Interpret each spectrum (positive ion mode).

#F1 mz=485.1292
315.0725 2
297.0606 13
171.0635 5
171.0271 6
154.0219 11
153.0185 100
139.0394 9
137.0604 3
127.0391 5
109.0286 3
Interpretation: Tentatively COc1cc(O)cc(OC)c1OC1OC(COC(=O)c2cc(O)c(O)c(O)c2)C(O)C(O)C1O or a related isomer (C21H24O13, [M+H]+). Eluted at 3.5 min.
Fragment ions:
  m/z 127.0391 C6H7O3+
  m/z 139.0394 C7H7O3+
  m/z 153.0185 C7H5O4+
  m/z 297.0606 C13H13O8+ (C8H12O5 lost)

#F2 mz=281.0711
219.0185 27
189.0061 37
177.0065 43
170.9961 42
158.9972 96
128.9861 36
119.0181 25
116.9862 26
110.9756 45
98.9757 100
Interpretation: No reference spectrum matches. Formula: undetermined. Precursor loses C6H10O5 to 119.0181. Eluted at 0.3 min.

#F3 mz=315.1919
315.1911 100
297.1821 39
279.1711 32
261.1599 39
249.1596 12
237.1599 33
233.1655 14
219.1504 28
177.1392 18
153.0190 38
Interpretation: Likely formula C15H26N2O5 ([M+H]+, ion C15H27N2O5+). Eluted at 3.4 min.
Fragment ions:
  m/z 153.0190 C7H5O4+ (C8H22N2O lost)
  m/z 177.1392 C11H17N2+ (C4H10O5 lost)
  m/z 219.1504 C13H19N2O+ (C2H8O4 lost)
  m/z 233.1655 C14H21N2O+ (CH6O4 lost)
  m/z 237.1599 C13H21N2O2+ (C2H6O3 lost)
  m/z 249.1596 C14H21N2O2+ (CH6O3 lost)
  m/z 261.1599 C15H21N2O2+ (3 H2O lost)
  m/z 279.1711 C15H23N2O3+ (2 H2O lost)
  m/z 297.1821 C15H25N2O4+ (H2O lost)
  m/z 315.1911 precursor

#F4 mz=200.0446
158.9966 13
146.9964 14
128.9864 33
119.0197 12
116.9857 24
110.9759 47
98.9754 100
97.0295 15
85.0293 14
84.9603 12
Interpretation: Reads as calcium adduct ion (CaC4H13N2O3Na+). Eluted at 0.3 min.

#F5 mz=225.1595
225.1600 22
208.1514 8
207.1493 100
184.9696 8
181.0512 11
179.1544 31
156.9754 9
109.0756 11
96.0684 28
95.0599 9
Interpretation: Likely formula C12H20N2O2 ([M+H]+, ion C12H21N2O2+). The call may need more than this one scan. Eluted at 3.6 min.
Ranked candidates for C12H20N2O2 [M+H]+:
  8-(1-methylimidazol-2-yl)octanoic acid, Cn1ccnc1CCCCCCCC(=O)O: 36%
  not listed: 64%
Fragment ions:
  m/z 95.0599 C5H7N2+ (C7H14O2 lost)
  m/z 109.0756 C6H9N2+ (C6H12O2 lost)
  m/z 179.1544 C11H19N2+ (CH2O2 lost)
  m/z 207.1493 C12H19N2O+ (H2O lost)
  m/z 225.1600 precursor

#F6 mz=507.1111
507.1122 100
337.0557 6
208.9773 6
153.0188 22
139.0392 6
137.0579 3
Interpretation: Tentative composition C21H24NaO13+. Eluted at 3.5 min.
Fragment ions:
  m/z 137.0579 C6H10NaO2+
  m/z 139.0392 C7H7O3+
  m/z 153.0188 C7H5O4+
  m/z 208.9773 CH5O12+
  m/z 507.1122 precursor

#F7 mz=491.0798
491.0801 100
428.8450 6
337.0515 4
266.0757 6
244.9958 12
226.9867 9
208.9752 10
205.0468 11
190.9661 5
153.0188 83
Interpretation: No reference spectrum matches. Ranked ion formulas (unconfirmed): C18H23N2O10S2+, score 0.13. Eluted at 3.5 min.

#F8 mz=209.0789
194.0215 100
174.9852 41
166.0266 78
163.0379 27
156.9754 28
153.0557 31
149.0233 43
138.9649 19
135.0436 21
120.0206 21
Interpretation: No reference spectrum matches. Formula: undetermined. Precursor loses C2H6O to 163.0379. Fragments with one fitting formula: 153.0557 C8H9O3+. Eluted at 3.7 min.

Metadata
Sample origin: Mus musculus
Mass spectrometer: maXis
Preparation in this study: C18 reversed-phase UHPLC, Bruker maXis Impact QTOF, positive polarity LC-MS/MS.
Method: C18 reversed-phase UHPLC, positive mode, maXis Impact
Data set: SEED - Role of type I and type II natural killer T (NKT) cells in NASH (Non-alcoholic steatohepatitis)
